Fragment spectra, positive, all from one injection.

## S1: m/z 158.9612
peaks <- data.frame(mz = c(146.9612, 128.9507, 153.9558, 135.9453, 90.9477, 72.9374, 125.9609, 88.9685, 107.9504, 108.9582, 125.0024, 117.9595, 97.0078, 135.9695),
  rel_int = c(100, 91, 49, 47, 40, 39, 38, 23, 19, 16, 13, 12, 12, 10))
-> Reads as inorganic or metal-containing ion. Estimated probability 0.80. It comes off at 55 s.

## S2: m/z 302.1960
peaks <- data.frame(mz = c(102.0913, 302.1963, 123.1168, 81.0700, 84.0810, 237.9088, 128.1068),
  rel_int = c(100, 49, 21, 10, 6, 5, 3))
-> [M+H]+ of C15H27NO5; best candidate, uncertain: CC1(C)CC(OC(=O)CCC(=O)O)CC(C)(C)N1CCO. Estimated probability 0.64. It comes off at 41 s.
Fragment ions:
81.0700 C6H9+
84.0810 C5H10N+
102.0913 C5H12NO+
123.1168 C9H15+
302.1963 C15H28NO5+ (precursor)
Chance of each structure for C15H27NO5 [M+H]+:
CC1(C)CC(OC(=O)CCC(=O)O)CC(C)(C)N1CCO, p=64%
CC1(C)CC(O)CC(C)(C)N1CCOC(=O)CCC(=O)O, p=5%
CCON1C(C)(C)CC(OC(=O)CCC(=O)O)CC1(C)C, p=4%
CC(O)N1C(C)(C)CC(OC(=O)CCC(=O)O)CC1(C)C, p=3%
other, p=24%

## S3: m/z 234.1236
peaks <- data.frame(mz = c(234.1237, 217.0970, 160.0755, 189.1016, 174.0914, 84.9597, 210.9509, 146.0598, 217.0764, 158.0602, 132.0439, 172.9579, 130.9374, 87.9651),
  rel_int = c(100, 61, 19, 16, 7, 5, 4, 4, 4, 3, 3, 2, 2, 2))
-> Likely NC(=O)N1CC2CC(C1)c1cccc(=O)n1C2 (C12H15N3O2, [M+H]+). Estimated probability 0.70. It comes off at 53 s.
Fragment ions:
132.0439 C8H6NO+
146.0598 C9H8NO+
158.0602 C10H8NO+
160.0755 C10H10NO+
174.0914 C11H12NO+
189.1016 C11H13N2O+
217.0970 C12H13N2O2+
234.1237 C12H16N3O2+ (precursor)
Chance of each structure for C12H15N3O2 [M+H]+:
NC(=O)N1CC2CC(C1)c1cccc(=O)n1C2, p=70%
other, p=30%

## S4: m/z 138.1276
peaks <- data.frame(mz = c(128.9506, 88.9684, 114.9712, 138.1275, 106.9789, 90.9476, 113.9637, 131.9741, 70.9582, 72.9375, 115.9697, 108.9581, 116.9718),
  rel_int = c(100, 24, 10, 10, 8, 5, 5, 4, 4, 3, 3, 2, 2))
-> The ion is C9H16N+. Another ion of the same compound would help confirm this. Some main peaks are unassigned, so the spectrum may be mixed. It comes off at 38 s.

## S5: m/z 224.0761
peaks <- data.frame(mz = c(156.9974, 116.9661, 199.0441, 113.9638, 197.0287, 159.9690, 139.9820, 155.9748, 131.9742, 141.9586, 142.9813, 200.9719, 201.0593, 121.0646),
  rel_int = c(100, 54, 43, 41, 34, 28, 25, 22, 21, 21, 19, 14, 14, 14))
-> No formula scored well. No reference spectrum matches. It comes off at 52 s.

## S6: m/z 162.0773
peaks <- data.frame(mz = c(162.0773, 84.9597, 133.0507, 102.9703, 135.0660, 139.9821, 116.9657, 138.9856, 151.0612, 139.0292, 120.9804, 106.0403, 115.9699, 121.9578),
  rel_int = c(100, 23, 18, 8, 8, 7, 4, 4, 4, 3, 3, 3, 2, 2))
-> Losses from the precursor: HCN to 135.0660. No formula scored well. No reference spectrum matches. It comes off at 54 s.

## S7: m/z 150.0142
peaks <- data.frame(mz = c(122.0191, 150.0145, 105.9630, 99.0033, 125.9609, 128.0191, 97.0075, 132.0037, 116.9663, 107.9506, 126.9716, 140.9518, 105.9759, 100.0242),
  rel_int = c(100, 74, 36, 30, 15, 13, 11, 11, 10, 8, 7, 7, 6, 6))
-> Reads as inorganic or metal-containing ion. Estimated probability 0.80. It comes off at 45 s.

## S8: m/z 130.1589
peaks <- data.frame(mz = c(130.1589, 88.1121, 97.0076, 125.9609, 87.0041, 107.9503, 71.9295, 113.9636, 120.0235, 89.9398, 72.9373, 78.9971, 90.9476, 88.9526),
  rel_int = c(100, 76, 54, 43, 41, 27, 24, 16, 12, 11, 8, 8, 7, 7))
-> The ion is C8H20N+. Some main peaks are unassigned, so the spectrum may be mixed. It comes off at 40 s.

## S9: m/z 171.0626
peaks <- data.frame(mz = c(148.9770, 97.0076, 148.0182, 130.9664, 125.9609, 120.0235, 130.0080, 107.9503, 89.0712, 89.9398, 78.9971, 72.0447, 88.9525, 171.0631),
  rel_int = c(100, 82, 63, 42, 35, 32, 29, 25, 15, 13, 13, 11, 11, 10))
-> Tentative composition C6H12NaO4+. The call may need more than this one scan. Some main peaks are unassigned, so the spectrum may be mixed. It comes off at 43 s.

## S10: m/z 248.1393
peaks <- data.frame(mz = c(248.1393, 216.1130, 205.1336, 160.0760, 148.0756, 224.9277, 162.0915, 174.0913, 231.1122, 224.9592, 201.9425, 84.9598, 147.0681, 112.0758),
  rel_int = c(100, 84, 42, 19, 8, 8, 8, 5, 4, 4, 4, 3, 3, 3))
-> [M+H]+ of C13H17N3O2; best candidate, uncertain: Parbendazole, CCCCc1ccc2nc(NC(=O)OC)[nH]c2c1. Estimated probability 0.51. It comes off at 41 s.
Fragment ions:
148.0756 C9H10NO+
160.0760 C10H10NO+
162.0915 C10H12NO+
174.0913 C11H12NO+
205.1336 C12H17N2O+
216.1130 C12H14N3O+
231.1122 C13H15N2O2+
248.1393 C13H18N3O2+ (precursor)
Chance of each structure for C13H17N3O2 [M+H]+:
Parbendazole, CCCCc1ccc2nc(NC(=O)OC)[nH]c2c1, p=51%
COC(=N)N1CC2CC(C1)c1cccc(=O)n1C2 (in silico), p=5%
other, p=44%

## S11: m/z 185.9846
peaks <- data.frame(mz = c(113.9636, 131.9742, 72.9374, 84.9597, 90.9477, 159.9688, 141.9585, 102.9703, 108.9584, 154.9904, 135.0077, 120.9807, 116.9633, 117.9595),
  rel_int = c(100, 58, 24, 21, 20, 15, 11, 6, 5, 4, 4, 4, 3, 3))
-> Reads as inorganic or metal-containing ion. Estimated probability 0.80. It comes off at 48 s.

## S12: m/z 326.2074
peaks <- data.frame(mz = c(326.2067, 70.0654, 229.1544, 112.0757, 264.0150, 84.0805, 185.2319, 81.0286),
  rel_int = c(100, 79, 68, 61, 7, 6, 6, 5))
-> C16H28N3O4+; most likely C16H27N3O4 as [M+H]+. No structure assigned. Estimated probability 0.88. It comes off at 52 s.
Fragment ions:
70.0654 C4H8N+
84.0805 C5H10N+
112.0757 C6H10NO+
229.1544 C11H21N2O3+
326.2067 C16H28N3O4+ (precursor)
Chance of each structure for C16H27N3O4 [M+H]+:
CC(C)C(NC(=O)C1CCN(C(=O)C2CCCN2)CC1)C(=O)O, p=42%
Pro-Pro-Leu, CC(C)CC(NC(=O)C1CCCN1C(=O)C1CCCN1)C(=O)O, p=6%
Pro-Pro-Ile, CCC(C)C(NC(=O)C1CCCN1C(=O)C1CCCN1)C(=O)O, p=6%
CC(C)C1OC(=O)C2CCCN2C(=O)C(CCCCN)NC1=O (in silico), p=3%
other, p=43%

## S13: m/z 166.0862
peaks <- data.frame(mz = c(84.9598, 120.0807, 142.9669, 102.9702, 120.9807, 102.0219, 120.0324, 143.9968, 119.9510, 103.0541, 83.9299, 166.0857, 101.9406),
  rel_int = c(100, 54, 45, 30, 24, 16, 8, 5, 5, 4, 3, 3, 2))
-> The ion is C9H12NO2+. Some main peaks are unassigned, so the spectrum may be mixed. It comes off at 44 s.

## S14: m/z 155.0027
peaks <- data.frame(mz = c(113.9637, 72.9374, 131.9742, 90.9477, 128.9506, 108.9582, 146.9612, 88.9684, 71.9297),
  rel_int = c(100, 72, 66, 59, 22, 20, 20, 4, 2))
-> Reads as inorganic or metal-containing ion. Estimated probability 0.80. It comes off at 49 s.

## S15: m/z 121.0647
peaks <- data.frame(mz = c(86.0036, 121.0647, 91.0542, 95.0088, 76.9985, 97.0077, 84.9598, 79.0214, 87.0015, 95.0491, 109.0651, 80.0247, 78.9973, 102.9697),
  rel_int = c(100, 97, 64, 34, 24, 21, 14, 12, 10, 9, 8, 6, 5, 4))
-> Tentative composition C8H9O+. Some main peaks are unassigned, so the spectrum may be mixed. It comes off at 47 s.

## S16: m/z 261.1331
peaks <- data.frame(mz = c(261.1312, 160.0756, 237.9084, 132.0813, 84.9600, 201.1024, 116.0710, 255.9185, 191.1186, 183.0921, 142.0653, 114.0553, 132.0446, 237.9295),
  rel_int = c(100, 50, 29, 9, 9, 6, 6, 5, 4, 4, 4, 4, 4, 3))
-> No formula scored well. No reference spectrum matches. It comes off at 46 s.

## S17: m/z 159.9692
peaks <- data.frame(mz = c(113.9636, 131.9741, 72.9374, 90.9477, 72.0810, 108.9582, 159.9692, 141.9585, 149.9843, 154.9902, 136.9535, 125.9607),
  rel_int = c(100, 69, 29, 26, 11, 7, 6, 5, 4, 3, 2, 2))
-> Reads as inorganic or metal-containing ion. Estimated probability 0.80. It comes off at 48 s.

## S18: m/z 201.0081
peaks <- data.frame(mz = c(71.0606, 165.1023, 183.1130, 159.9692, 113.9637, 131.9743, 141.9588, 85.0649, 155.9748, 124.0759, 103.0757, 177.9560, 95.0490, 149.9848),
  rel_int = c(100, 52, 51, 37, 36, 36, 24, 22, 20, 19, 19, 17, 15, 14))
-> No formula scored well. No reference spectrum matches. It comes off at 49 s.

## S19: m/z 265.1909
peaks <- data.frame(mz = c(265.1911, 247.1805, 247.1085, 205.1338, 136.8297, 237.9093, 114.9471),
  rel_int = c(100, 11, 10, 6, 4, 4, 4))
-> The ion is C15H25N2O2+. It comes off at 47 s.

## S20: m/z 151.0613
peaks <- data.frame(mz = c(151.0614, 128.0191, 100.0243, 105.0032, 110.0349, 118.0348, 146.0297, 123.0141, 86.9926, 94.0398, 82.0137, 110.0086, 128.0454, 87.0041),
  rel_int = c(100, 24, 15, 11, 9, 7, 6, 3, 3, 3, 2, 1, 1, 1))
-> Tentative composition C6H7N4O+. The call may need more than this one scan. It comes off at 39 s.

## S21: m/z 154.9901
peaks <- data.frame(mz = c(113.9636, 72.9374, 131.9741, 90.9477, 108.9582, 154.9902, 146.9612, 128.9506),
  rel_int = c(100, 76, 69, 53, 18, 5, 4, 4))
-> Reads as inorganic or metal-containing ion. Estimated probability 0.80. It comes off at 56 s.

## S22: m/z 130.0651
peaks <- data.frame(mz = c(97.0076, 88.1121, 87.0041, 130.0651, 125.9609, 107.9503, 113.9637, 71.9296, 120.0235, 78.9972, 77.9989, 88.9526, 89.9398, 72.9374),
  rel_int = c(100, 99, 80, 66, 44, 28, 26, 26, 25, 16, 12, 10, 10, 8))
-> Tentative composition C9H8N+. The call may need more than this one scan. Some main peaks are unassigned, so the spectrum may be mixed. It comes off at 44 s.

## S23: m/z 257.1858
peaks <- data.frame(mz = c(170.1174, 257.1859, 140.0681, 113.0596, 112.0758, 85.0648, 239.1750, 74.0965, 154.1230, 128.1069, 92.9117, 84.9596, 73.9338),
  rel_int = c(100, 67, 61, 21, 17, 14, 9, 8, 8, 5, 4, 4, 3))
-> C13H25N2O3+; most likely C13H24N2O3 as [M+H]+. No structure assigned. Estimated probability 0.78. It comes off at 36 s.
Fragment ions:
74.0965 C4H12N+
85.0648 C5H9O+
112.0758 C6H10NO+
113.0596 C6H9O2+
128.1069 C7H14NO+
154.1230 C9H16NO+
170.1174 C9H16NO2+
239.1750 C13H23N2O2+
257.1859 C13H25N2O3+ (precursor)
Chance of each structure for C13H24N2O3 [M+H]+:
CC(=O)CCCC(=O)NCCCCCNC(C)=O (in silico), p=10%
other, p=90%

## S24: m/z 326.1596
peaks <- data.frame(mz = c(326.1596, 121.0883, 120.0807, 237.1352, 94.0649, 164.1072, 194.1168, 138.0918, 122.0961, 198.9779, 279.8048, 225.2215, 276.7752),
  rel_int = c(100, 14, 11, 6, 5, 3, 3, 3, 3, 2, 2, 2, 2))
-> [M+H]+ of C16H23NO6; a weak lead is Monocrotaline, CC1C(=O)OC2CCN3CC=C(COC(=O)C(C)(O)C1(C)O)C23 or something close to it. Likely class: Pyrrolizines. Estimated probability 0.53. It comes off at 41 s.
Fragment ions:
94.0649 C6H8N+
120.0807 C8H10N+
121.0883 C8H11N+•
122.0961 C8H12N+
138.0918 C8H12NO+
164.1072 C10H14NO+
194.1168 C11H16NO2+
237.1352 C13H19NO3+•
326.1596 C16H24NO6+ (precursor)
Chance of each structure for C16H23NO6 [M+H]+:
Monocrotaline, CC1C(=O)OC2CCN3CC=C(COC(=O)C(C)(O)C1(C)O)C23, p=30%
CC1C(=O)OCC2=CCN3CCC(OC(=O)C(C)(O)C1(C)O)C23, p=6%
other, p=64%

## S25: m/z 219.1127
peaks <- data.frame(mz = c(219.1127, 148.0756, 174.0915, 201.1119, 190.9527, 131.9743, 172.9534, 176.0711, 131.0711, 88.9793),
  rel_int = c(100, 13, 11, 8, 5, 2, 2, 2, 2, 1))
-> C12H15N2O2+; most likely C12H14N2O2 as [M+H]+. No structure assigned. Estimated probability 0.83. It comes off at 49 s.
Fragment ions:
148.0756 C9H10NO+
174.0915 C11H12NO+
176.0711 C10H10NO2+
219.1127 C12H15N2O2+ (precursor)
Chance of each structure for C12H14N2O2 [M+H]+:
O=C1CNCC2c3cc(O)ccc3CCN12 (in silico), p=6%
Phenylpiracetam, NC(=O)CN1CC(c2ccccc2)CC1=O, p=4%
other, p=90%

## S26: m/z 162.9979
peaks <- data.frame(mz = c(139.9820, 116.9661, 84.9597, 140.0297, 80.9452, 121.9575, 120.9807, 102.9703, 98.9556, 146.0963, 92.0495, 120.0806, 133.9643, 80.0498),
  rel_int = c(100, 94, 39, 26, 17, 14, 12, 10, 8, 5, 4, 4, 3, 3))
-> Reads as inorganic or metal-containing ion. Estimated probability 0.80. It comes off at 44 s.

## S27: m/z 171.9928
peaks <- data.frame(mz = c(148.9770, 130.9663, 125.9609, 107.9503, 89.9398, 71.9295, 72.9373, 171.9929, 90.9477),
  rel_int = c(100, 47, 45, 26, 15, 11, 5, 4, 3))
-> Reads as inorganic or metal-containing ion. Estimated probability 0.80. It comes off at 56 s.

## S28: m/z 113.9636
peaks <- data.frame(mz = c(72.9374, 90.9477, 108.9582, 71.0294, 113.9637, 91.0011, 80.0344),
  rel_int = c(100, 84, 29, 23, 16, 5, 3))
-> Reads as iron adduct ion (FeC2H4NO+). Estimated probability 0.97. It comes off at 55 s.

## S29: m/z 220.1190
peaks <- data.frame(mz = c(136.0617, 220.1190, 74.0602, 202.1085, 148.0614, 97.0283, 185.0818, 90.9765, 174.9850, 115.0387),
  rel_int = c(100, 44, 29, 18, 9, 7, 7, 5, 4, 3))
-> Likely Zeatin, CC(=CCNc1nc[nH]c2ncnc1-2)CO (C10H13N5O, [M+H]+). Estimated probability 0.90. It comes off at 40 s.
Fragment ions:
74.0602 C3H8NO+
136.0617 C5H6N5+ protonated adenine
148.0614 C6H6N5+
185.0818 C10H9N4+
202.1085 C10H12N5+
220.1190 C10H14N5O+ (precursor)
Chance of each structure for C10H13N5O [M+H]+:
Zeatin, CC(=CCNc1nc[nH]c2ncnc1-2)CO, p=90%
other, p=10%

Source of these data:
Acquired on: Q Exactive
Study design: A mixture of natural products from the NIH collection was analysed by LC-MS on a Q Exactive.
Preparation in this study: Natural products mixture analysed on a Q Exactive with a 10 cm C18 column.
Method: Q Exactive, C18 column 10 cm
Material: NIH natural products mixture
Project: NIH NP mixture UV
